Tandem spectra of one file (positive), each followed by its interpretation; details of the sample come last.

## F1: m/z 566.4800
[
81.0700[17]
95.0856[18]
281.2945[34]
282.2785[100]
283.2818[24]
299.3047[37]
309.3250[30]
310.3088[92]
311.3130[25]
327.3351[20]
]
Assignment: Low-mass fragments fit 95.0856 C7H11+, 81.0700 C6H9+. RT = 363 s

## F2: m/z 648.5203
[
67.0546[51] [C5H7+]
69.0702[37] [C5H9+]
81.0701[66] [C6H9+]
93.0700[43] [C7H9+]
95.0854[53] [C7H11+]
121.1016[39] [C9H13+]
179.1432[51] [C12H19O+]
277.2156[100] [C18H29O2+]
337.2737[92] [C21H37O3+]
613.4848[64] [C39H65O5+ loss of H2O + NH3]
]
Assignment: Tentative composition C39H70NO6+. RT = 363 s

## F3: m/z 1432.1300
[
252.2687[14] [C17H34N+]
264.2682[100] [C18H34N+]
265.2728[15]
282.2784[4]
518.4965[17] [C34H64NO2+]
536.5042[11]
]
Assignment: Tentative composition C80H155N2O18+. (p = 0.54). RT = 366 s

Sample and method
Species: Homo sapiens
MS platform: Q Exactive
Time: day 5
Method: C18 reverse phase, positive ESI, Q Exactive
Extract: ethanol-water (9:1)
Material: feces
